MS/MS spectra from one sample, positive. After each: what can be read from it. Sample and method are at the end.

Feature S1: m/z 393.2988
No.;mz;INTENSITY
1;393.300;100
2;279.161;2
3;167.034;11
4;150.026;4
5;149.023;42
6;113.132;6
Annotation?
C22H42NaO4+; most likely C22H42O4 as [M+Na]+. No structure assigned. Retention time: 684 s.

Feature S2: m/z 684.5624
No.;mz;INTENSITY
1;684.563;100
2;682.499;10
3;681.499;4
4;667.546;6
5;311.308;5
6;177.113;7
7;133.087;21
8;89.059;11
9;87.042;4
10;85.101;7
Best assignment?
Best ion formula, uncertain: C36H78NO10+. Retention time: 684 s.

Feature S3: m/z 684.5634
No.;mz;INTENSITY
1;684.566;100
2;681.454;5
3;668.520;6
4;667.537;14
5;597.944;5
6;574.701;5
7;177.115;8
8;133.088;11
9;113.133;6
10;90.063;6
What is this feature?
Best ion formula, uncertain: C36H78NO10+. Retention time: 685 s.

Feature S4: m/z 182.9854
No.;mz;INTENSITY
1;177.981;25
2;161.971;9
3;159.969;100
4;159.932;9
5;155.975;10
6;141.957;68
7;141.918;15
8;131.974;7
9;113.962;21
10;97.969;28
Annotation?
Likely inorganic or metal-containing ion. Estimated probability 0.80. Retention time: 686 s.

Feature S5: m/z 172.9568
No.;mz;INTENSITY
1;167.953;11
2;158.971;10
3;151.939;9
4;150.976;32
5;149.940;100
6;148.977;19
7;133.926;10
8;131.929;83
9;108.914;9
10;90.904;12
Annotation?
Likely inorganic or metal-containing ion. Estimated probability 0.80. Retention time: 686 s.

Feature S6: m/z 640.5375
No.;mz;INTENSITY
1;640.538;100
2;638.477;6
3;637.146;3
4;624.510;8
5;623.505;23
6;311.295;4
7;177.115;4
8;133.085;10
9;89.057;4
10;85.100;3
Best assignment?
Best ion formula, uncertain: C34H74NO9+. Estimated probability 0.74. Retention time: 687 s.
Peaks:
  m/z 85.100 C6H13+
  m/z 311.295 C20H39O2+
  m/z 623.505 C34H71O9+ loss of NH3
  m/z 640.538 C34H74NO9+ precursor

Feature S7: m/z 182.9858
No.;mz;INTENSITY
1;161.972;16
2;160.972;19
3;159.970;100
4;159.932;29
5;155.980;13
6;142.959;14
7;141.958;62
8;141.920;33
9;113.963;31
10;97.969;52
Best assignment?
Likely inorganic or metal-containing ion. Estimated probability 0.80. Retention time: 687 s.

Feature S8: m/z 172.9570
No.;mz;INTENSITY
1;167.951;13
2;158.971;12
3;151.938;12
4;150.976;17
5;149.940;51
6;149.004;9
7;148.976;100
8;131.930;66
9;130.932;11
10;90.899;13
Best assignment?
Likely inorganic or metal-containing ion. Estimated probability 0.80. Retention time: 687 s.

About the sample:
MS platform: maXis
Study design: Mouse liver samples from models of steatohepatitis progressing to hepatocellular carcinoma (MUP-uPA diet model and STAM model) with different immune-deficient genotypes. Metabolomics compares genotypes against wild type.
Run type: blank
Dataset: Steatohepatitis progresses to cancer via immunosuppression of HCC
